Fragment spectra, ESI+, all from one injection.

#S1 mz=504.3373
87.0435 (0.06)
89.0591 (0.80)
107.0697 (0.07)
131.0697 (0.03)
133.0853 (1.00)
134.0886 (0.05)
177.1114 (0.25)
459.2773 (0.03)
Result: [M+NH4]+ of C22H46O11; best candidate, uncertain: CCOCCOCCOCCOCCOCCOCCOCCOCCOCCOCCO. Likely class: Organooxygen compounds. tR 3.7 min.
Candidates for C22H46O11 [M+NH4]+, with the chance of each: CCOCCOCCOCCOCCOCCOCCOCCOCCOCCOCCO (64%); OCCOCCOCCOCCOCCCCOCCOCCOCCOCCOCCO (3%); none of these (33%)

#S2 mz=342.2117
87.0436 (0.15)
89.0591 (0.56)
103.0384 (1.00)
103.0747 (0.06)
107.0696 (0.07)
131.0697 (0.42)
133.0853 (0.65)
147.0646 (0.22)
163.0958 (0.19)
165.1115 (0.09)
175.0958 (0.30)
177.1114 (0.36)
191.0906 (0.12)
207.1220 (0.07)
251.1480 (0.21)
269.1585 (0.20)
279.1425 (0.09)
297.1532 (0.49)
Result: Main product ions: 133.0853 C6H13O3+, 103.0384 C4H7O3+, 89.0591 C4H9O2+. [M+NH4]+ of C14H28O8; a weak lead is CCOC(=O)COCCOCCOCCOCCOCCO or something close to it. tR 2.7 min.
Candidates for C14H28O8 [M+NH4]+, with the chance of each: CCOC(=O)COCCOCCOCCOCCOCCO (42%); none of these (58%)

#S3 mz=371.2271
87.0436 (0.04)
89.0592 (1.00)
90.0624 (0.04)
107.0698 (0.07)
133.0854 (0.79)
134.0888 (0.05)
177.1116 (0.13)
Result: Assigned ions: 177.1116 C8H17O4+, 133.0854 C6H13O3+, 107.0698 C4H11O3+, 89.0592 C4H9O2+. [M+H]+ of C16H34O9; best candidate, uncertain: Octaethylene glycol, OCCOCCOCCOCCOCCOCCOCCOCCO. Likely class: Organooxygen compounds. tR 3.2 min.
Candidates for C16H34O9 [M+H]+, with the chance of each: Octaethylene glycol, OCCOCCOCCOCCOCCOCCOCCOCCO (57%); none of these (43%)

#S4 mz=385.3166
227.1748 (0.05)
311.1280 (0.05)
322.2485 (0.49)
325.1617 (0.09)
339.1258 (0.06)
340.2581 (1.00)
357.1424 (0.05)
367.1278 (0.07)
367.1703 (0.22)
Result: Ranked ion formulas (unconfirmed): C20H41N4O3+, score 0.11. Mass differences fit C2H7N to 340.2581. tR 3.4 min.

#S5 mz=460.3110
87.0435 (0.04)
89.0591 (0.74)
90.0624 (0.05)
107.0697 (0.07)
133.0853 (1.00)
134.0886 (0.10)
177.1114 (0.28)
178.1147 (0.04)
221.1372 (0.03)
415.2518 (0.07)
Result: Main product ions: 177.1114 C8H17O4+, 133.0853 C6H13O3+, 107.0697 C4H11O3+, 89.0591 C4H9O2+. [M+NH4]+ of C20H42O10; best candidate, uncertain: PEG-10EO, CCOCCOCCOCCOCCOCCOCCOCCOCCOCCO. Likely class: Organooxygen compounds. tR 3.5 min.
Candidates for C20H42O10 [M+NH4]+, with the chance of each: PEG-10EO, CCOCCOCCOCCOCCOCCOCCOCCOCCOCCO (55%); none of these (45%)

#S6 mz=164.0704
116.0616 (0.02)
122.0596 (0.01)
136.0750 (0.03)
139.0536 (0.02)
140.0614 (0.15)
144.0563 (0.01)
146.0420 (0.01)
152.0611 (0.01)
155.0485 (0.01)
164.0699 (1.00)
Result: Best ion formula, uncertain: C9H10NO2+. tR 3.7 min.

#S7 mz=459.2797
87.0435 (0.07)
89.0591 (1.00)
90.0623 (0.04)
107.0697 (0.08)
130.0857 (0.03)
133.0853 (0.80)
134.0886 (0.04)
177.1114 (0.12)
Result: Assigned ions: 133.0853 C6H13O3+, 89.0591 C4H9O2+. Likely decaethylene glycol, OCCOCCOCCOCCOCCOCCOCCOCCOCCOCCO (C20H42O11, [M+H]+). Likely class: Organooxygen compounds. tR 3.7 min.
Candidates for C20H42O11 [M+H]+, with the chance of each: decaethylene glycol, OCCOCCOCCOCCOCCOCCOCCOCCOCCOCCO (72%); none of these (28%)

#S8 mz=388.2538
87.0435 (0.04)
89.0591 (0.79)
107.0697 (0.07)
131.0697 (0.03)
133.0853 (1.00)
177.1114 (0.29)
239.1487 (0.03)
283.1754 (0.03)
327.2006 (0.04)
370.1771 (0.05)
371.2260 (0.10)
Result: Main product ions: 177.1114 C8H17O4+, 133.0853 C6H13O3+, 89.0591 C4H9O2+. Likely Octaethylene glycol, OCCOCCOCCOCCOCCOCCOCCOCCO (C16H34O9, [M+NH4]+). Likely class: Organooxygen compounds. tR 2.9 min.
Candidates for C16H34O9 [M+NH4]+, with the chance of each: Octaethylene glycol, OCCOCCOCCOCCOCCOCCOCCOCCO (90%); none of these (10%)

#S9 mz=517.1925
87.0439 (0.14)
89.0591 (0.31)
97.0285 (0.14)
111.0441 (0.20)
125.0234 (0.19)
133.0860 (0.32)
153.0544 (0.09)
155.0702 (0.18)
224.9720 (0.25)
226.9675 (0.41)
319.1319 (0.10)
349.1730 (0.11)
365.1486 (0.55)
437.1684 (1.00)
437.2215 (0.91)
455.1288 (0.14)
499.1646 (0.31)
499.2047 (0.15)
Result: Small ions: 155.0702 C8H11O3+, 111.0441 C6H7O2+, 97.0285 C5H5O2+, 89.0591 C4H9O2+, 87.0439 C4H7O2+. Commonly read as 89.0591 (polyethylene glycol unit), though other structures fit. tR 3.2 min.

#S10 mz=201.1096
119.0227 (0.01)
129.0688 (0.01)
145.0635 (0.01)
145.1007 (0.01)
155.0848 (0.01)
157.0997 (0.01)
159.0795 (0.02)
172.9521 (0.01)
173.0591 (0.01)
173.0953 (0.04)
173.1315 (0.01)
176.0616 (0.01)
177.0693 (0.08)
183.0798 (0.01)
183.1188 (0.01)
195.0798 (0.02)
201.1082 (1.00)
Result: The ion is C8H18NaO4+. Another ion of the same compound would help confirm this. tR 2.8 min.

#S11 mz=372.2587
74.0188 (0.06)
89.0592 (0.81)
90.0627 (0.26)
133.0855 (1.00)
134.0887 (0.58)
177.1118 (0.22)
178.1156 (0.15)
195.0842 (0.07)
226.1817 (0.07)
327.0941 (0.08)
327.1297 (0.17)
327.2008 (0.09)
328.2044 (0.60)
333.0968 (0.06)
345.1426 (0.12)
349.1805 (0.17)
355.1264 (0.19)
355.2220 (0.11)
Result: Main product ions: 327.2008 C14H31O8+, 177.1118 C8H17O4+, 133.0855 C6H13O3+, 89.0592 C4H9O2+. [M+NH4]+ of C16H34O8; best candidate, uncertain: CCOCCOCCOCCOCCOCCOCCOCCO. Some main peaks are unassigned, so the spectrum may be mixed. tR 2.9 min.

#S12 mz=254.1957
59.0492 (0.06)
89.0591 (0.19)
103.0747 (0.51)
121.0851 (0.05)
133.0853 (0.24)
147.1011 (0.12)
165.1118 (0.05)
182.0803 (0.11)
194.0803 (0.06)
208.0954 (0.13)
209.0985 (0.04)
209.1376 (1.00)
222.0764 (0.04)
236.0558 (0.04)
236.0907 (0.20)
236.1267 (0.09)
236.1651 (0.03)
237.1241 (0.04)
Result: Fragments: 209.1376 C9H21O5+, 165.1118 C7H17O4+, 133.0853 C6H13O3+, 103.0747 C5H11O2+, 89.0591 C4H9O2+, 59.0492 C3H7O+. Likely formula C11H24O5 ([M+NH4]+, ion C11H28NO5+). Likely class: Organooxygen compounds. tR 2.5 min.
Candidates for C11H24O5 [M+NH4]+, with the chance of each: 1-[2-[2-(2-ethoxyethoxy)ethoxy]ethoxy]-2-methoxyethane, CCOCCOCCOCCOCCOC (15%); none of these (85%)

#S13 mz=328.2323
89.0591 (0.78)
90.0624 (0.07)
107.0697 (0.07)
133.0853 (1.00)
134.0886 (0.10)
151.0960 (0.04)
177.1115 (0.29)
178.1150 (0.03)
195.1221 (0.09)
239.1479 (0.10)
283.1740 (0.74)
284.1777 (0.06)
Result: Main product ions: 133.0853 C6H13O3+, 89.0591 C4H9O2+. [M+NH4]+ of C14H30O7; best candidate, uncertain: CCOCCOCCOCCOCCOCCOCCO. Likely class: Organooxygen compounds. tR 2.6 min.
Candidates for C14H30O7 [M+NH4]+, with the chance of each: CCOCCOCCOCCOCCOCCOCCO (62%); none of these (38%)

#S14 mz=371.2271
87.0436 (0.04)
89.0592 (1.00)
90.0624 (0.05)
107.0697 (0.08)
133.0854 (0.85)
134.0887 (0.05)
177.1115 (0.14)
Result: Peaks explained: 177.1115 C8H17O4+, 133.0854 C6H13O3+, 107.0697 C4H11O3+, 89.0592 C4H9O2+. [M+H]+ of C16H34O9; best candidate, uncertain: Octaethylene glycol, OCCOCCOCCOCCOCCOCCOCCOCCO. Likely class: Organooxygen compounds. tR 2.9 min.
Candidates for C16H34O9 [M+H]+, with the chance of each: Octaethylene glycol, OCCOCCOCCOCCOCCOCCOCCOCCO (57%); none of these (43%)

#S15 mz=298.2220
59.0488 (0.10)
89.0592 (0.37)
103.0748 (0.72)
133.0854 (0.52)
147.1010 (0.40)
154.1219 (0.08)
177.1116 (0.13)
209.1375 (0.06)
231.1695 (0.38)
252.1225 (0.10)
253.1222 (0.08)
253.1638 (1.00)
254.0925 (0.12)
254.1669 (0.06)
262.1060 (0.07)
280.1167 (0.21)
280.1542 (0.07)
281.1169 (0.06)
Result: Peaks explained: 253.1638 C11H25O6+, 147.1010 C7H15O3+, 133.0854 C6H13O3+, 103.0748 C5H11O2+. Best ion formula, uncertain: C13H32NO6+. tR 3.0 min.

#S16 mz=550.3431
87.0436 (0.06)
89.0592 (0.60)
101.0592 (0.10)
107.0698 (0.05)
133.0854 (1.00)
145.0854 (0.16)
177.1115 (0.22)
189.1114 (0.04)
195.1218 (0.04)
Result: Assigned ions: 177.1115 C8H17O4+, 133.0854 C6H13O3+, 89.0592 C4H9O2+. [M+NH4]+ of C23H48O13; a weak lead is OCCOCCOCCOCC(COCCOCCO)(COCCOCCO)COCCOCCO or something close to it. tR 3.6 min.

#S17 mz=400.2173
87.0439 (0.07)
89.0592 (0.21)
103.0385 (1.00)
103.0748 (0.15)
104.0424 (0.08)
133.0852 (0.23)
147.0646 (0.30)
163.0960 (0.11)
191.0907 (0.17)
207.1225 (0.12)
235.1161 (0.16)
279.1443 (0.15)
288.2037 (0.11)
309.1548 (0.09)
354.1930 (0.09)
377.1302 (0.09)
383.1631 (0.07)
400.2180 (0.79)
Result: Fragments: 147.0646 C6H11O4+, 133.0852 C6H13O3+, 103.0385 C4H7O3+, 89.0592 C4H9O2+. Likely formula C16H30O10 ([M+NH4]+, ion C16H34NO10+). tR 3.0 min.

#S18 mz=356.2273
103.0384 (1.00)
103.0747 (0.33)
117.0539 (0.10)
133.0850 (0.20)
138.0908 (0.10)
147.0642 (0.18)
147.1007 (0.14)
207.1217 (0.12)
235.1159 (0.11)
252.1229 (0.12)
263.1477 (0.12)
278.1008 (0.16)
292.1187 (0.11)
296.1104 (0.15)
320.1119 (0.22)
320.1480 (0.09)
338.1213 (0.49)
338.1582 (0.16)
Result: Small ions: 147.1007 C7H15O3+, 133.0850 C6H13O3+, 117.0539 C5H9O3+, 103.0747 C5H11O2+, 103.0384 C4H7O3+. Commonly read as 133.0850 (polyethylene glycol unit), though other structures fit. tR 3.4 min.

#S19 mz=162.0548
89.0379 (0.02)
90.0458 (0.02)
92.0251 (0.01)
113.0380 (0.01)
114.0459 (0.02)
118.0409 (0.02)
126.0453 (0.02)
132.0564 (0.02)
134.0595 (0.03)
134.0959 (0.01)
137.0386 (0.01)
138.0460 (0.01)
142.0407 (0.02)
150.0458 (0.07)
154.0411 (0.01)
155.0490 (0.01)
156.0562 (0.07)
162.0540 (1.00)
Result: Peaks explained: 134.0595 C8H8NO+, 89.0379 C7H5+. The ion is C9H8NO2+. tR 2.5 min.

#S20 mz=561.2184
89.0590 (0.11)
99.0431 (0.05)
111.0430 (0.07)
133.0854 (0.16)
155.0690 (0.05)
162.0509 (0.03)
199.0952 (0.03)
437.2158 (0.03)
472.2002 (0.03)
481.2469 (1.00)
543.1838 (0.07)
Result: Small ions: 133.0854 C6H13O3+, 89.0590 C4H9O2+. Commonly read as 133.0854 (polyethylene glycol unit), though other structures fit. tR 3.4 min.

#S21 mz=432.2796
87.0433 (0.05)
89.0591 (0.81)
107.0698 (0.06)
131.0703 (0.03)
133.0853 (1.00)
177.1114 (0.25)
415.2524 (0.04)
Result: Peaks explained: 177.1114 C8H17O4+, 133.0853 C6H13O3+, 89.0591 C4H9O2+. Likely Nonaethylene glycol, OCCOCCOCCOCCOCCOCCOCCOCCOCCO (C18H38O10, [M+NH4]+). Likely class: Organooxygen compounds. tR 3.2 min.
Candidates for C18H38O10 [M+NH4]+, with the chance of each: Nonaethylene glycol, OCCOCCOCCOCCOCCOCCOCCOCCOCCO (87%); none of these (13%)

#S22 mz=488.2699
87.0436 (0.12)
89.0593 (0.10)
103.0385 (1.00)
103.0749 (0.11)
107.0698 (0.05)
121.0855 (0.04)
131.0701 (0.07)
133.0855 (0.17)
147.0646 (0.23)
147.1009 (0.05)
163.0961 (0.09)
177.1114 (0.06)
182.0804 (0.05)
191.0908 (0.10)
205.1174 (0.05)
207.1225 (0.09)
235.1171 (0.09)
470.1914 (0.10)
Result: Main product ions: 191.0908 C8H15O5+, 147.0646 C6H11O4+, 133.0855 C6H13O3+, 103.0749 C5H11O2+, 103.0385 C4H7O3+, 87.0436 C4H7O2+. Likely formula C20H38O12 ([M+NH4]+, ion C20H42NO12+). Likely class: Carboxylic acids and derivatives. tR 3.6 min.
Candidates for C20H38O12 [M+NH4]+, with the chance of each: CCOC(=O)COCCOCCOCCOCCOCCOCCOCCOCC(=O)O (in silico) (15%); COC(=O)CCOCCOCCOCCOCCOCCOCCOCCOCC(=O)O (13%); COC(=O)COCCOCCOCCOCCOCCOCCOCCOCC(=O)OC (4%); CC(=O)OCCOCCOCCOCCOCCOCCOCCOCCOCC(=O)O (3%); none of these (65%)

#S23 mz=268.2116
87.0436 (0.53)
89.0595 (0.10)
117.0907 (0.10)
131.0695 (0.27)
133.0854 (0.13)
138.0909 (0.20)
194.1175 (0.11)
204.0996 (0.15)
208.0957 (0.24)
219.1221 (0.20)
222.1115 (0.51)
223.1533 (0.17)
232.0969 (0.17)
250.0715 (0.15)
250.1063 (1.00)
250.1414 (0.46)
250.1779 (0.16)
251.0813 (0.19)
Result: Best ion formula, uncertain: C12H30NO5+. A better scan would help confirm this. tR 3.2 min.

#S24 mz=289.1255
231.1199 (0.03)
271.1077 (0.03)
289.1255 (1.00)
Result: Likely formula C11H22O7 ([M+Na]+, ion C11H22NaO7+). Another ion of the same compound would help confirm this. tR 3.1 min.

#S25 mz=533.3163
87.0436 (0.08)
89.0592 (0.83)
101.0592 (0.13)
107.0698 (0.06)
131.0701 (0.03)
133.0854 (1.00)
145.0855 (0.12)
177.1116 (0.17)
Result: Peaks explained: 177.1116 C8H17O4+, 133.0854 C6H13O3+, 89.0592 C4H9O2+. [M+H]+ of C23H48O13; a weak lead is OCCOCCOCCOCC(COCCOCCO)(COCCOCCO)COCCOCCO or something close to it. tR 3.6 min.

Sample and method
Source given for the study: environmental samples
Mass spectrometer: LTQ Orbitrap Elite
Sample: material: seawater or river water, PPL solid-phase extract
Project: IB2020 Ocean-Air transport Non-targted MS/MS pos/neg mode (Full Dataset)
